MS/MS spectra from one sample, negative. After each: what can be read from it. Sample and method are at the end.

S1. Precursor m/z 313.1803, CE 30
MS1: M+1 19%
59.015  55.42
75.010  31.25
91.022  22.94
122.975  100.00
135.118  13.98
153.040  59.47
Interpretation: Ion formula probably C20H25O3-. Another ion of the same compound would help confirm this. tR 110 s.

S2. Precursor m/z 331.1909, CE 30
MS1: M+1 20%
41.007  13.51
57.978  3.21
59.013  100.00 (C2H3O2-)
61.989  26.59
69.037  10.52
71.013  10.67 (C3H3O2-)
81.032  15.20
107.049  26.20 (C7H7O-)
109.066  8.81 (C7H9O-)
119.051  9.21 (C8H7O-)
121.062  18.58
123.043  9.36
123.080  18.73 (C8H11O-)
125.068  14.16
135.044  36.79 (C8H7O2-)
135.119  14.72 (C10H15-)
147.086  25.59
149.105  10.31
158.064  26.54
161.089  10.71
161.134  32.15 (C12H17-)
163.080  10.78
195.055  23.57
197.045  5.92
227.140  12.72
241.163  72.07
253.149  6.71
269.192  89.99 (C19H25O-)
Interpretation: Ion formula probably C20H27O4-. Estimated probability 0.87. tR 110 s.

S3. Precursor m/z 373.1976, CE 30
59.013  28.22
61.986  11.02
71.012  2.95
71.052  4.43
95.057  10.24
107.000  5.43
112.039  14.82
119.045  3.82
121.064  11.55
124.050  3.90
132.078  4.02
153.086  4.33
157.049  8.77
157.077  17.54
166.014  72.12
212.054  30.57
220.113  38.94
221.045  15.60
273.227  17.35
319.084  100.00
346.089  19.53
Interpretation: Ion formula probably C22H29O5-. A better scan would help confirm this. Much of the strong signal is not assigned to this ion. The spectrum may be mixed. tR 111 s.

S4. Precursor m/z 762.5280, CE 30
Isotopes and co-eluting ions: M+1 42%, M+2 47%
546.485  1.43
726.551  59.96 (C41H76NO9-)
762.534  100.00 (precursor)
Interpretation: Likely the lipid HexCer 35:2;O3 (C41H77NO9, [M+Cl]-). Another ion of the same compound would help confirm this. Estimated probability 0.85. tR 112 s.

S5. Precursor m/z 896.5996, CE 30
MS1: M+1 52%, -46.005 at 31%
75.004  3.24
103.002  7.98 (C3H3O4-)
169.063  4.87 (C5H14O4P-)
301.211  3.90
433.296  4.68 (C26H41O5-)
707.467  2.99
707.502  21.92
731.148  2.03
733.485  14.20
733.519  100.00
733.573  4.06
734.514  78.52
734.542  15.22
734.574  8.12
777.564  67.87 (C42H82O10P-)
792.582  89.65
792.613  63.04
822.557  8.59 (C46H81NO9P-)
822.605  55.86
896.605  26.93 (precursor)
Interpretation: Ion formula probably C49H87NO11P-. Another ion of the same compound would help confirm this. Estimated probability 0.84. tR 113 s.

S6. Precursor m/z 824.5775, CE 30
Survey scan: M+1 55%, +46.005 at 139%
301.217  5.11 (C20H29O2-)
750.547  100.00
824.578  5.87 (precursor)
Interpretation: A weak lead: PC O-36:5, C44H80NO7P, [M+CH3COO]-. Estimated probability 0.57. tR 114 s.

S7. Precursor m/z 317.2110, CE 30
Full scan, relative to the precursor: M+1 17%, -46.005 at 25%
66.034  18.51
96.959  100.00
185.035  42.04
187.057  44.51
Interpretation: Ion formula C20H29O3-; adduct and structure open. A better scan would help confirm this. Much of the strong signal is not assigned to this ion. tR 114 s.

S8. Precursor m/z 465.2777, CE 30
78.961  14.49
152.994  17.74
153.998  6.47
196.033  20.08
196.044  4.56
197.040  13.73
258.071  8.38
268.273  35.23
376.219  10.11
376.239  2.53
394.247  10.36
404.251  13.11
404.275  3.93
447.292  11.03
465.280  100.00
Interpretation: Ion formula probably C22H43NO7P-. The selected precursor is its M+1 isotope peak. The spectrum may be mixed. tR 115 s.

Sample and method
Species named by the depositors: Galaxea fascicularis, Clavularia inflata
Instrument: ABI Sciex 6600 TripleTOF
Time: 72 h
Method: HILIC, negative mode
Material: whole coral holobiont
Treatment: control (27 °C)
Sample: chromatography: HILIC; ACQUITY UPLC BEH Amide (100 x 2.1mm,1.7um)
Data set: Lineage-Specific Thermal Tolerance Mechanisms in Stony and Soft Corals: Insights from Photophysiology and Metabolomics
